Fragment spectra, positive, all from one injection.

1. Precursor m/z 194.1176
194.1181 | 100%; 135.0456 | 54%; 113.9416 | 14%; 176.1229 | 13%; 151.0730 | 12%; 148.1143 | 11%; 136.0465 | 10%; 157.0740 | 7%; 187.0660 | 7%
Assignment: Best ion formula, uncertain: C11H16NO2+. It comes off at 10.0 min.

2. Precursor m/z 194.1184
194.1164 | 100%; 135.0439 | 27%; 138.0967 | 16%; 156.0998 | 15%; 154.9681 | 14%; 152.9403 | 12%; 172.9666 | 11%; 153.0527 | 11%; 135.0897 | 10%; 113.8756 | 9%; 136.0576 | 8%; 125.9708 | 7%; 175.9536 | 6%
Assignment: Best ion formula, uncertain: C11H16NO2+. A better scan would help confirm this. It comes off at 10.1 min.

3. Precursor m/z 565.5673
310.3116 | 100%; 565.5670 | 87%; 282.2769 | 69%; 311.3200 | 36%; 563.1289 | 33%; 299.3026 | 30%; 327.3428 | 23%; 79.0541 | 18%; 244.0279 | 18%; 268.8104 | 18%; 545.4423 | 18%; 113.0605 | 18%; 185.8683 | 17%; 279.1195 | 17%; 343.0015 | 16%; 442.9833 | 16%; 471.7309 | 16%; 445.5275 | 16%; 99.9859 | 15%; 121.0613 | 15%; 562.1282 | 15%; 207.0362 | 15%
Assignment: Best ion formula, uncertain: C36H73N2O2+. It comes off at 10.1 min.

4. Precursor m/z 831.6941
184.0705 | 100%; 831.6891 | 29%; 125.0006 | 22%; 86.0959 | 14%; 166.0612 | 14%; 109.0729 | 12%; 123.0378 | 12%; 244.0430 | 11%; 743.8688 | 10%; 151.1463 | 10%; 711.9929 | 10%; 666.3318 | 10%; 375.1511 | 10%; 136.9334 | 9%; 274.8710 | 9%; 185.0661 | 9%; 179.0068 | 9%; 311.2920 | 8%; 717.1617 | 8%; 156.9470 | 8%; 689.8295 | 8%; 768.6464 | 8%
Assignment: Best ion formula, uncertain: C47H96N2O7P+. It comes off at 10.1 min.

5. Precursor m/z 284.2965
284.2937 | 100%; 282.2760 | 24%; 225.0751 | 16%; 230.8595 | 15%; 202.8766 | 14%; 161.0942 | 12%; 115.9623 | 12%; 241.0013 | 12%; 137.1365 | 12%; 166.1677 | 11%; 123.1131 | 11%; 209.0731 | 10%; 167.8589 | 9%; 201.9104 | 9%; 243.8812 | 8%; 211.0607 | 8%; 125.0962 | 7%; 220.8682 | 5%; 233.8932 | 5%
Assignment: Best ion formula, uncertain: C18H38NO+. A better scan would help confirm this. Much of the strong signal is not assigned to this ion. It comes off at 10.2 min.

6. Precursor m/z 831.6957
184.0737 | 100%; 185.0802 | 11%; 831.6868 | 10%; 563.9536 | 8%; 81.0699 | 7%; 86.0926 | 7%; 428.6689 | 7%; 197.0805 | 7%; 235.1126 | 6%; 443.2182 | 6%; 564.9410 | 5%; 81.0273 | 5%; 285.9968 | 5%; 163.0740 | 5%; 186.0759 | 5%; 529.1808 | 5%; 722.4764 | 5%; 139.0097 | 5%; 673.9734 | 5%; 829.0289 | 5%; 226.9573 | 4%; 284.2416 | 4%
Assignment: Best ion formula, uncertain: C47H96N2O7P+. Class: Glycerophospholipids. It comes off at 10.2 min.
Peak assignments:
  81.0699: C6H9+
  184.0737: C5H15NO4P+
  185.0802: C9H13O4+
  197.0805: C10H13O4+
  235.1126: C17H15O+
  831.6868: C47H96N2O7P+ precursor

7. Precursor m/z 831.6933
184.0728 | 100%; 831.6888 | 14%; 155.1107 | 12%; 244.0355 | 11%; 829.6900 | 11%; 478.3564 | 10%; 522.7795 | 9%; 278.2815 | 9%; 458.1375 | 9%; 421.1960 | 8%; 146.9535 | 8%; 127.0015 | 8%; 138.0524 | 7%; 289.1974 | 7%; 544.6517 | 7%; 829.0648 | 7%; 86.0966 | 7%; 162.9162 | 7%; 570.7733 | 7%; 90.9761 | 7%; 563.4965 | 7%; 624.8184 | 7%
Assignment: Best ion formula, uncertain: C47H96N2O7P+. It comes off at 10.3 min.
Peak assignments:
  86.0966: C5H12N+
  127.0015: C5H3O4+
  184.0728: C5H15NO4P+
  244.0355: C9H11NO5P+
  831.6888: C47H96N2O7P+ precursor

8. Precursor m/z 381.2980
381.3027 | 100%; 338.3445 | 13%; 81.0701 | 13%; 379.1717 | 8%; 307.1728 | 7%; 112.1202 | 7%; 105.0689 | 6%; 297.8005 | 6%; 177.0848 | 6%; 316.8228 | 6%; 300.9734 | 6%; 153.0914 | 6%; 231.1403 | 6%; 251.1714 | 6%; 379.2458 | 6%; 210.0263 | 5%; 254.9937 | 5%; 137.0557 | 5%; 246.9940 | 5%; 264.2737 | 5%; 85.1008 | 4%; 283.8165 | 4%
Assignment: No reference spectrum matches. No confident formula. Fragments with one fitting formula: 153.0914 C9H13O2+, 105.0689 C8H9+, 85.1008 C6H13+, 81.0701 C6H9+. It comes off at 10.3 min.

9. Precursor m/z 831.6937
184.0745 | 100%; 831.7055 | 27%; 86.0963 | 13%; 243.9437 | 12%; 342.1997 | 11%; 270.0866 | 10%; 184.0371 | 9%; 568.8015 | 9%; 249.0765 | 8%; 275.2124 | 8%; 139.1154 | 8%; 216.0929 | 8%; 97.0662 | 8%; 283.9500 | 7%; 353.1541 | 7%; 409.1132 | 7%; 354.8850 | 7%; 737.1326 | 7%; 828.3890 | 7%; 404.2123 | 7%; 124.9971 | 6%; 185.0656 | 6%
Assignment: Best ion formula, uncertain: C47H96N2O7P+. It comes off at 10.3 min.

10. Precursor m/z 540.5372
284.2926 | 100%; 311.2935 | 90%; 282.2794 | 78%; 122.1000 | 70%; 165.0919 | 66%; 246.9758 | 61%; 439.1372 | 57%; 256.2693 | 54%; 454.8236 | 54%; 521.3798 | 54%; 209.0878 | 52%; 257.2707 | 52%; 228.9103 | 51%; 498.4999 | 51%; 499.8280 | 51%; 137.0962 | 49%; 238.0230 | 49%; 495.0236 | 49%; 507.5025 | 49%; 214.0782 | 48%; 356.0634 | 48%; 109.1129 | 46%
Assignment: Best ion formula, uncertain: C34H70NO3+. A better scan would help confirm this. Much of the strong signal is not assigned to this ion. It comes off at 10.3 min.

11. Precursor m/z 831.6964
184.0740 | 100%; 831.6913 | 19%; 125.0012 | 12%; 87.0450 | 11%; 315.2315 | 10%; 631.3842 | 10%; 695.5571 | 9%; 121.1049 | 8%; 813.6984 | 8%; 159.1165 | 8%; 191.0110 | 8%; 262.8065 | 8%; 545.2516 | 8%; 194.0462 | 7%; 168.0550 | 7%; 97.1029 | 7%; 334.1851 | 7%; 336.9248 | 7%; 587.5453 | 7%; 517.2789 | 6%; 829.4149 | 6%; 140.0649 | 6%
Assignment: A weak lead: SM 42:1;O3, C47H95N2O7P, [M+H]+. It comes off at 10.4 min.
Peak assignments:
  87.0450: C4H7O2+
  159.1165: C12H15+
  184.0740: C5H15NO4P+
  191.0110: C6H8O5P+
  315.2315: C21H31O2+
  831.6913: C47H96N2O7P+ precursor

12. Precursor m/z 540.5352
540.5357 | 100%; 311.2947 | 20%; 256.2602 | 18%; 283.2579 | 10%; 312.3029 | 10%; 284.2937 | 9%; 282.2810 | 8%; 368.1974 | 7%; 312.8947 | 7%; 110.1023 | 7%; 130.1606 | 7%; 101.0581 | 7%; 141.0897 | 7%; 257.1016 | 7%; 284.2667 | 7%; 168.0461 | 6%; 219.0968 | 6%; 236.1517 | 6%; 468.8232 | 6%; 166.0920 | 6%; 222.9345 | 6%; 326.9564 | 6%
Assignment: Best ion formula, uncertain: C34H70NO3+. It comes off at 10.4 min.

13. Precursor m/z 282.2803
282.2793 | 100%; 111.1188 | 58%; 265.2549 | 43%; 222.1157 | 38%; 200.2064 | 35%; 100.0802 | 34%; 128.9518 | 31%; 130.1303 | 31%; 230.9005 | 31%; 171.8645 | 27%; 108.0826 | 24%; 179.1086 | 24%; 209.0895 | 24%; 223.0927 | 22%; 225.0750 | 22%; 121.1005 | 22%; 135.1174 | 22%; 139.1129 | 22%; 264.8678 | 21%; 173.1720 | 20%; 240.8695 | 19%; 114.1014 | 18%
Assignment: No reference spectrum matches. No confident formula. It comes off at 10.4 min.

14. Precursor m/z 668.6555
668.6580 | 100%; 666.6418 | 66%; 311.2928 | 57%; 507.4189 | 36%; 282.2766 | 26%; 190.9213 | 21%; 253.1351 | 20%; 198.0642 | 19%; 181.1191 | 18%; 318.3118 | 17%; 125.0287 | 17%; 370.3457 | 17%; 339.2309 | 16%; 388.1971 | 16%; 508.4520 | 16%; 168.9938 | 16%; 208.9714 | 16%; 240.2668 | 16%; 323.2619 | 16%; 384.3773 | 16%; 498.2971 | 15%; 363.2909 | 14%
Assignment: Best ion formula, uncertain: C42H86NO4+. Much of the strong signal is not assigned to this ion. It comes off at 10.4 min.

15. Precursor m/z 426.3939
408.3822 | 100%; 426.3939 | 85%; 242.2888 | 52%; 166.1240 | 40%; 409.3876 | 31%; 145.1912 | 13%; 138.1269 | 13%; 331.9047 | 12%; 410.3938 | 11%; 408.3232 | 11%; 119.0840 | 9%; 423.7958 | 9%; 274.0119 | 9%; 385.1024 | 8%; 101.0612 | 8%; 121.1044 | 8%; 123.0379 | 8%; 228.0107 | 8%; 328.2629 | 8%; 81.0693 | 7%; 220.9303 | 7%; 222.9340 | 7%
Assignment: The ion is C26H52NO3+. It comes off at 10.5 min.

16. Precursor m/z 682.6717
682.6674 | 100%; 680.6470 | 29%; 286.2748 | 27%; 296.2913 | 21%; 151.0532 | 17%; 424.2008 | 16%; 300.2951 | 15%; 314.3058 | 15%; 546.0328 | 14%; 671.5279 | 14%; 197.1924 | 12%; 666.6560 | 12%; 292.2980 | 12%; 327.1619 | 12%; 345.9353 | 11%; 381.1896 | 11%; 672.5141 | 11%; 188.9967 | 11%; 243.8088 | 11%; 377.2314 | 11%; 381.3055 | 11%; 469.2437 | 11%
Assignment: Best ion formula, uncertain: C43H88NO4+. Much of the strong signal is not assigned to this ion. It comes off at 10.5 min.

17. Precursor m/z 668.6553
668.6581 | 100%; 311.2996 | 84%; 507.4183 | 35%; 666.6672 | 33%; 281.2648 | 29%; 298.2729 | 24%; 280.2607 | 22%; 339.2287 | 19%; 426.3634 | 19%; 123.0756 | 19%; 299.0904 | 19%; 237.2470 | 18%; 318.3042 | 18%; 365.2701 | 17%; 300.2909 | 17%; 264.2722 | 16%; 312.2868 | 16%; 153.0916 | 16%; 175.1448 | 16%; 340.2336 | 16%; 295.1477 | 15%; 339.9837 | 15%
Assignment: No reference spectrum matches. No confident formula. Fragments with one fitting formula: 153.0916 C9H13O2+. It comes off at 10.6 min.

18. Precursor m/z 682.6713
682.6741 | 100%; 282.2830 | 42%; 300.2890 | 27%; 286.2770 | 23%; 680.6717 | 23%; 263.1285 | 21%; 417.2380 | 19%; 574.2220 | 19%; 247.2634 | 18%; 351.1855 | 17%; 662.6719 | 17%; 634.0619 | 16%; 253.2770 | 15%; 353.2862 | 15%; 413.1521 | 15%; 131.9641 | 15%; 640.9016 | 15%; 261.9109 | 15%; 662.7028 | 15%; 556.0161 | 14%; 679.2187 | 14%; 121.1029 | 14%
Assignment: Best ion formula, uncertain: C43H88NO4+. Much of the strong signal is not assigned to this ion. It comes off at 10.7 min.

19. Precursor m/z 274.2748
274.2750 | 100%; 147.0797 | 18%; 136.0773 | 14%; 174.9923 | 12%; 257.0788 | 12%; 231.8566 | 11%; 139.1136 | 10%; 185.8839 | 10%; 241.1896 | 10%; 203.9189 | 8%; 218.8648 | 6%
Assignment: Best ion formula, uncertain: C16H36NO2+. It comes off at 10.7 min.

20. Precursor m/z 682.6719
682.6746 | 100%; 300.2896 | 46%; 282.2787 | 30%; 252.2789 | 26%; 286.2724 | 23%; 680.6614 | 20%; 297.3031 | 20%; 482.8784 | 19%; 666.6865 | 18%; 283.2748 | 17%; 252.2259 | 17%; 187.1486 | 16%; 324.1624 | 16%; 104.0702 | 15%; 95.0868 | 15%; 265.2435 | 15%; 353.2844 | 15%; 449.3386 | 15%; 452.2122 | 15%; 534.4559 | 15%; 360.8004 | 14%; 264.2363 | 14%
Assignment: Best ion formula, uncertain: C43H88NO4+. It comes off at 10.7 min.

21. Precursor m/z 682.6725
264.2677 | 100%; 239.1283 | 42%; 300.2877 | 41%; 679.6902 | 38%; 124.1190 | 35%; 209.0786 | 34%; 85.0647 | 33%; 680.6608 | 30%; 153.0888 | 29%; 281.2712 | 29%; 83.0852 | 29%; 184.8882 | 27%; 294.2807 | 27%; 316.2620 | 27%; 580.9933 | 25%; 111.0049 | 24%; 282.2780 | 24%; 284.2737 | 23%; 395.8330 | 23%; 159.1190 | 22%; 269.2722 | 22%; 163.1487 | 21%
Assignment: Best ion formula, uncertain: C43H88NO4+. A better scan would help confirm this. It comes off at 10.8 min.

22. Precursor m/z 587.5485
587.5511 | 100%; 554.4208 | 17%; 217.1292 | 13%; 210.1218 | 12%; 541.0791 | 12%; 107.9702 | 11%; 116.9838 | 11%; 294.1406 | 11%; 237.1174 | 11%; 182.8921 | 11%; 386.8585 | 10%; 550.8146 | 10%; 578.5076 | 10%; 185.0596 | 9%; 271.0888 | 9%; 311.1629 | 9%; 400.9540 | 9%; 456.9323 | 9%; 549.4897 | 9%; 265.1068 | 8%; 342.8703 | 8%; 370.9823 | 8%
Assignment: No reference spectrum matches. No confident formula. It comes off at 10.8 min.

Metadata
Organism or sample type: Citrus sinensis
Mass spectrometer: maXis 4G
Preparation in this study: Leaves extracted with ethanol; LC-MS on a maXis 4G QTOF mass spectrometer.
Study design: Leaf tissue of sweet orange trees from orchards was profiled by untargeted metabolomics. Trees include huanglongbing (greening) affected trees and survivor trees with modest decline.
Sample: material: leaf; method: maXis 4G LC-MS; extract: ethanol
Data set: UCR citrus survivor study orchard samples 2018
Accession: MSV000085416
